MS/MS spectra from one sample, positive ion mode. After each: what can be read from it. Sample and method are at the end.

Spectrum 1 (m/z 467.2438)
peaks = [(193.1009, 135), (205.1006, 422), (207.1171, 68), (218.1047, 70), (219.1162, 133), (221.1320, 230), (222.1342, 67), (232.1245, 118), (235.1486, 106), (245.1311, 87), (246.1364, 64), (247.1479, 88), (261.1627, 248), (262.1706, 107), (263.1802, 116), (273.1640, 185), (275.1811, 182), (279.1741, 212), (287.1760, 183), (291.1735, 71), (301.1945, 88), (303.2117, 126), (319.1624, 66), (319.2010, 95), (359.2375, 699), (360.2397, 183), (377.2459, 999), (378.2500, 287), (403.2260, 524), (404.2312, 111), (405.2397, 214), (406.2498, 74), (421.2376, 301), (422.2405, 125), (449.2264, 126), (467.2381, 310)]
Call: Tentative composition C28H35O6+. (p = 0.55). RT 5.6 min.
Peak formulas, by exact mass: 193.1009 = C15H13+ | 205.1006 = C16H13+ | 207.1171 = C16H15+ | 219.1162 = C17H15+ | 221.1320 = C17H17+ | 235.1486 = C18H19+ | 245.1311 = C19H17+ | 247.1479 = C19H19+ | 261.1627 = C20H21+ | 263.1802 = C20H23+ | 273.1640 = C21H21+ | 275.1811 = C21H23+ | 279.1741 = C20H23O+ | 291.1735 = C21H23O+ | 301.1945 = C23H25+ | 303.2117 = C23H27+ | 359.2375 = C26H31O+ | 377.2459 = C26H33O2+ loss of C2H2O4 | 403.2260 = C27H31O3+ loss of CH2O2 + H2O | 405.2397 = C27H33O3+ loss of CH2O3 | 421.2376 = C27H33O4+ loss of CH2O2 | 467.2381 = C28H35O6+ (precursor)

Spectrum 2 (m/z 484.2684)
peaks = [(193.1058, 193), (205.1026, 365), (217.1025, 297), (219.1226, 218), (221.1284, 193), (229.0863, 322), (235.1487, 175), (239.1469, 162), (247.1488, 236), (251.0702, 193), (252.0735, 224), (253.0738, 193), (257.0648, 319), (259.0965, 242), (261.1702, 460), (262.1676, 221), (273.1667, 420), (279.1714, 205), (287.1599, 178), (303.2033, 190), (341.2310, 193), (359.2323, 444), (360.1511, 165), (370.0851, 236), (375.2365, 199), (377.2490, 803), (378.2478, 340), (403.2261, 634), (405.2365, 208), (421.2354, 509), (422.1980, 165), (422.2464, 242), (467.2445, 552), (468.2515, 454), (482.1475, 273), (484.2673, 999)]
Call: Tentative composition C28H38NO6+. (p = 0.60). RT 5.6 min.
Peak formulas, by exact mass: 193.1058 = C8H17O5+ | 205.1026 = C16H13+ | 217.1025 = C17H13+ | 219.1226 = C10H19O5+ | 229.0863 = C14H13O3+ | 235.1487 = C18H19+ | 239.1469 = C10H23O6+ | 247.1488 = C19H19+ | 251.0702 = C16H11O3+ | 259.0965 = C15H15O4+ | 261.1702 = C13H25O5+ | 341.2310 = C19H33O5+ | 377.2490 = C26H33O2+ | 403.2261 = C27H31O3+ loss of CH7NO3 | 421.2354 = C27H33O4+ loss of CH5NO2 | 422.1980 = C25H28NO5+ loss of C3H10O | 467.2445 = C28H35O6+ loss of NH3 | 484.2673 = C28H38NO6+ (precursor)

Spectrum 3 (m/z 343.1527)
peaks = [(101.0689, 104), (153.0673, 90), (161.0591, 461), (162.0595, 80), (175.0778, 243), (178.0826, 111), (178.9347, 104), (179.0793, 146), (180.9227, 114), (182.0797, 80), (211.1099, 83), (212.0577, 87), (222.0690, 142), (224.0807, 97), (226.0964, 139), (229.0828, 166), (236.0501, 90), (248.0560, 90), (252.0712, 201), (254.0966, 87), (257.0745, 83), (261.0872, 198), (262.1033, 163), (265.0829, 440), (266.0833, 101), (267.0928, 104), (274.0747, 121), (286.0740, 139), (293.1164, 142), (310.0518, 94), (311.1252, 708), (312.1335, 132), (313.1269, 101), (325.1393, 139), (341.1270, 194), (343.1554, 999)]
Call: Ion formula C20H23O5+; adduct and structure open. This scan alone may not settle the call. RT 5.7 min.

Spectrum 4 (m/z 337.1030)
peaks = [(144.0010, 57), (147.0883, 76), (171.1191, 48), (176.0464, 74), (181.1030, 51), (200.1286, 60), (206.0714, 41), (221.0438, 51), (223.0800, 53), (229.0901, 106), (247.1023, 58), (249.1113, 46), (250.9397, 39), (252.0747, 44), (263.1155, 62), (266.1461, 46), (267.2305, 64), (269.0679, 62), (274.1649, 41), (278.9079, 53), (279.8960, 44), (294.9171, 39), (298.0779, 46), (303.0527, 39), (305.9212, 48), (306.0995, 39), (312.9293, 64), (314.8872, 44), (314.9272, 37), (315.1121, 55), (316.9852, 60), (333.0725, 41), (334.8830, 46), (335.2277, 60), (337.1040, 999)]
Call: Tentative composition C18H18NaO5+. Another ion of the same compound would help confirm this. RT 5.7 min.

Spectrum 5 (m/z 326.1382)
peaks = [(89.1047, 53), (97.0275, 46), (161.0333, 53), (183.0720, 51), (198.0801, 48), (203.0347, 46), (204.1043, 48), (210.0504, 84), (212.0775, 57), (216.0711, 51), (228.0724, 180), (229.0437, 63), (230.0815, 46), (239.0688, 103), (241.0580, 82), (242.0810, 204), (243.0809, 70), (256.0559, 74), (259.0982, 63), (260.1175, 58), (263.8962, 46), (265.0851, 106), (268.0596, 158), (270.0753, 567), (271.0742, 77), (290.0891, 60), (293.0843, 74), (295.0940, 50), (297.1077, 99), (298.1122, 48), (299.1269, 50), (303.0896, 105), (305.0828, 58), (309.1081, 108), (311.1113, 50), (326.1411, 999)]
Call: Tentative composition C19H20NO4+. (p = 0.60). RT 5.7 min.
Peak formulas, by exact mass: 97.0275 = C5H5O2+ | 203.0347 = C11H7O4+ | 230.0815 = C13H12NO3+ loss of C6H8O | 239.0688 = C15H11O3+ loss of C4H9NO | 242.0810 = C14H12NO3+ loss of C5H8O | 243.0809 = C18H11O+ loss of CH9NO3 | 265.0851 = C17H13O3+ loss of C2H7NO | 268.0596 = C15H10NO4+ loss of C4H10 | 270.0753 = C15H12NO4+ loss of C4H8 | 295.0940 = C18H15O4+ loss of CH5N | 299.1269 = C18H19O4+ loss of HCN | 326.1411 = C19H20NO4+ (precursor)
Candidates for C19H19NO4 [M+H]+, with the chance of each: Junosine, CC(C)=CCc1c(O)cc2c(c1O)c(=O)c1cccc(O)c1n2C, p=0.15 | Glycocitrine-I, CC(C)=CCc1c(O)cc(O)c2c(=O)c3cccc(O)c3n(C)c12, p=0.13 | Buxifoliadine C, COc1cc2[nH]c3c(O)cccc3c(=O)c2c(O)c1CC=C(C)C, p=0.06 | something else, p=0.66

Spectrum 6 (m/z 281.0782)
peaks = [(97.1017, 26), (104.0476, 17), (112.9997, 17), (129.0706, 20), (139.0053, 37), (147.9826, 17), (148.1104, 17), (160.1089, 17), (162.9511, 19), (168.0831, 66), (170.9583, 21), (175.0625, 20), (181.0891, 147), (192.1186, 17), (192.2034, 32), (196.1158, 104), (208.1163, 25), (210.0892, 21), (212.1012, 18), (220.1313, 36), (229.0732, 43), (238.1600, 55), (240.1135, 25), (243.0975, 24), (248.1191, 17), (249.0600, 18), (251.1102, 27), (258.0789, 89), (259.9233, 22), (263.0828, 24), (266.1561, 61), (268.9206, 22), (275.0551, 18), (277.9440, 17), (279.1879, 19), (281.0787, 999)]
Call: Tentative composition C15H14NaO4+. This scan alone may not settle the call. RT 5.7 min.

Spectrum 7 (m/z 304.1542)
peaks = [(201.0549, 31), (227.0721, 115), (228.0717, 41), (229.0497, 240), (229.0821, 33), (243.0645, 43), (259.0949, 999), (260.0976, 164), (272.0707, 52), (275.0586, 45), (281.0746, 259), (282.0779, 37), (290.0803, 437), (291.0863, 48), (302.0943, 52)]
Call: Tentative composition C17H22NO4+. (p = 0.73). RT 5.8 min.
Peak formulas, by exact mass: 227.0721 = C14H11O3+ loss of C3H11NO | 259.0949 = C15H15O4+ loss of C2H7N

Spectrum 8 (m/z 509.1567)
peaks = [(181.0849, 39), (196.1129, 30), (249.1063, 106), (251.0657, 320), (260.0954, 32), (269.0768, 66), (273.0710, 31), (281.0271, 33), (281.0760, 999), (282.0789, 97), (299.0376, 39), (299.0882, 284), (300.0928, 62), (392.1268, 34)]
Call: C29H26NaO7+; most likely C29H26O7 as [M+Na]+. No structure assigned. This scan alone may not settle the call. (p = 0.81). RT 5.8 min.
Peak formulas, by exact mass: 251.0657 = C14H12NaO3+ | 269.0768 = C14H14NaO4+ | 281.0760 = C15H14NaO4+ | 299.0882 = C15H16NaO5+

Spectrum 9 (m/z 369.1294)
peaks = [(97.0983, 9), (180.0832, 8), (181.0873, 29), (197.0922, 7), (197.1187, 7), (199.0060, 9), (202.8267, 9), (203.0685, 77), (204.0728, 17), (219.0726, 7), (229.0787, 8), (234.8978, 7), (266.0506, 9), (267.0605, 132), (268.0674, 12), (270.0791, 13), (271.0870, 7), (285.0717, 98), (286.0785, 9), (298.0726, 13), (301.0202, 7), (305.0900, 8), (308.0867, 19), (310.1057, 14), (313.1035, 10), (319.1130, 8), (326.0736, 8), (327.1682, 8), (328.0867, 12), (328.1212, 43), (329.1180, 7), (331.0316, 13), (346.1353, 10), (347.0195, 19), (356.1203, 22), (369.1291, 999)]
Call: Tentative composition C19H22NaO6+. Class: Coumarins and derivatives. (p = 0.81). RT 5.8 min.
Peak formulas, by exact mass: 181.0873 = C10H13O3+ | 197.0922 = C12H14NaO+ | 197.1187 = C11H17O3+ | 267.0605 = C14H12NaO4+ | 285.0717 = C14H14NaO5+ loss of C5H8O | 313.1035 = C16H18NaO5+ loss of C3H4O | 319.1130 = C15H20NaO6+ loss of C4H2 | 369.1291 = C19H22NaO6+ (precursor)

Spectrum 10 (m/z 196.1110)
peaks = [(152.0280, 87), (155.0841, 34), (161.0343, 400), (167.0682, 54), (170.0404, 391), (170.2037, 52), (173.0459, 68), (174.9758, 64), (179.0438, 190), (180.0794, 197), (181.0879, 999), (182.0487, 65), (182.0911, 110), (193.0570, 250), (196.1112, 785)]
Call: Tentative composition C14H14N+. RT 5.8 min.

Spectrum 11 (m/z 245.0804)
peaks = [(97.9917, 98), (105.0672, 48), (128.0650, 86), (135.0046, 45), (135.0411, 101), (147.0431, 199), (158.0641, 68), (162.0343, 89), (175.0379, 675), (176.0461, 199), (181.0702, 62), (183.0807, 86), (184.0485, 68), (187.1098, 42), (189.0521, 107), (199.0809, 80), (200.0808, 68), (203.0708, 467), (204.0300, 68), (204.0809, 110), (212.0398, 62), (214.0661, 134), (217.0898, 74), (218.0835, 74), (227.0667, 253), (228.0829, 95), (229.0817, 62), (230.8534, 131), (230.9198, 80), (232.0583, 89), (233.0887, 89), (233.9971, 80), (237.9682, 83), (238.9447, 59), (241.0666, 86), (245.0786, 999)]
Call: Tentative composition C14H13O4+. May be an in-source fragment. RT 5.9 min.

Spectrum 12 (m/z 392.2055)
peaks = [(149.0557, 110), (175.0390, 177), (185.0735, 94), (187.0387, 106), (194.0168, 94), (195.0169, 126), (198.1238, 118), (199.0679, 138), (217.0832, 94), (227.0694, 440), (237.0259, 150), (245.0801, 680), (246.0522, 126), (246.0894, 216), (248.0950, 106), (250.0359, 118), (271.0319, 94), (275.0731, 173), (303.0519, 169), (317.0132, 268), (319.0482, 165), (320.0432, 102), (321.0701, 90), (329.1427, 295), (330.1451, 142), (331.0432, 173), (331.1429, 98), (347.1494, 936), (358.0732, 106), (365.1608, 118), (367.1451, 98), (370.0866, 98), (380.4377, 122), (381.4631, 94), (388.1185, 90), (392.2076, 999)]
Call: Tentative composition C21H30NO6+. This scan alone may not settle the call. RT 5.9 min.

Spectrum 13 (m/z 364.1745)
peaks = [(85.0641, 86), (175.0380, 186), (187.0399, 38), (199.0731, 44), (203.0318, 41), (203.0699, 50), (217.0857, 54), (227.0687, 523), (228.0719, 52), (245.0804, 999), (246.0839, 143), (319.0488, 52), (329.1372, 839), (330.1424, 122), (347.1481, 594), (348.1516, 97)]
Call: [M+NH4]+ of C19H22O6; a weak lead is CC(C)CC(=O)OC1C(O)c2c(ccc3ccc(=O)oc23)OC1(C)C or something close to it. Class: Coumarins and derivatives. (p = 0.51). RT 5.9 min.
Peak formulas, by exact mass: 85.0641 = C5H9O+ | 175.0380 = C10H7O3+ | 203.0318 = C11H7O4+ | 203.0699 = C12H11O3+ | 217.0857 = C13H13O3+ | 245.0804 = C14H13O4+ | 329.1372 = C19H21O5+ loss of H2O + NH3 | 347.1481 = C19H23O6+ loss of NH3
Candidates for C19H22O6 [M+NH4]+, with the chance of each: CC(C)CC(=O)OC1C(O)c2c(ccc3ccc(=O)oc23)OC1(C)C, p=0.34 | CC(C)CC(=O)OC1c2c(ccc3ccc(=O)oc23)OC(C)(C)C1O, p=0.08 | CCC(C)C(=O)OC1C(O)c2c(ccc3ccc(=O)oc23)OC1(C)C, p=0.06 | CCC(C)C(=O)OC1c2c(ccc3ccc(=O)oc23)OC(C)(C)C1O, p=0.03 | something else, p=0.49

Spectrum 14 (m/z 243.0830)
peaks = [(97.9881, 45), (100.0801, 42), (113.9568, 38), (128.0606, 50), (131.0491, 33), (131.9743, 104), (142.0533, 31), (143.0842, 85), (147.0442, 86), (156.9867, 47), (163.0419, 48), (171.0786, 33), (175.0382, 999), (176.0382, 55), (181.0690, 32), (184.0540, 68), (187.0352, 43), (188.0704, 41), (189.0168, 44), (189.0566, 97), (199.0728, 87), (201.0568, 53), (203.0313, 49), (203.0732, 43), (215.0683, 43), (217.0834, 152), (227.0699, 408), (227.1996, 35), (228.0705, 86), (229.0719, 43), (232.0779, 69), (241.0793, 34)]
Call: Reads as calcium adduct ion (CaC11H20OCl+). (p = 0.55). RT 5.9 min.

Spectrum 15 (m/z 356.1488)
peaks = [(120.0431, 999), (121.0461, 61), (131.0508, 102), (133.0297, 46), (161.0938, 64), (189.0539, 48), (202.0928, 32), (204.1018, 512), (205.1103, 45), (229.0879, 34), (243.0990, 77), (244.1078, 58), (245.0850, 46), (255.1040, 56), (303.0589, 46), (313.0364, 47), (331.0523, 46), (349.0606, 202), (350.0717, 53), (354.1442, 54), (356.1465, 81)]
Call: C20H22NO5+; most likely C20H21NO5 as [M+H]+. No structure assigned. (p = 0.82). RT 6.0 min.
Peak formulas, by exact mass: 120.0431 = C7H6NO+ | 133.0297 = C8H5O2+ | 189.0539 = C11H9O3+ | 204.1018 = C12H14NO2+

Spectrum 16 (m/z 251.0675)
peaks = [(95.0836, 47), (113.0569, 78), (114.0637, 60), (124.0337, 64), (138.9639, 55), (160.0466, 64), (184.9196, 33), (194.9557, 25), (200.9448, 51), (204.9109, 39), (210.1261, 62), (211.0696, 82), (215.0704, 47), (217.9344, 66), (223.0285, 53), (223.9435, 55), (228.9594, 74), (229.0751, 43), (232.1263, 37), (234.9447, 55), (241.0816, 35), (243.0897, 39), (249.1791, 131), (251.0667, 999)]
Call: Ion formula C14H12NaO3+; adduct and structure open. Another ion of the same compound would help confirm this. RT 6.0 min.

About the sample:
Source: Citrus sinensis
Acquired on: maXis 4G
Study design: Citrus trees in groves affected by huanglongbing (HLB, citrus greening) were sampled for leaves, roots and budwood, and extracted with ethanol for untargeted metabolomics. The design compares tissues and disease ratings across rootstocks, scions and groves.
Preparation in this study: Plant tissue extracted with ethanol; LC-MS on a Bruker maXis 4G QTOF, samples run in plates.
This injection: health: Sick; hlb disease rating: 4.5; material: Roots; genotype: rootstock: 897 (Cleo x Flying Dragon Trifoliate); strain: Ruby Red
Project: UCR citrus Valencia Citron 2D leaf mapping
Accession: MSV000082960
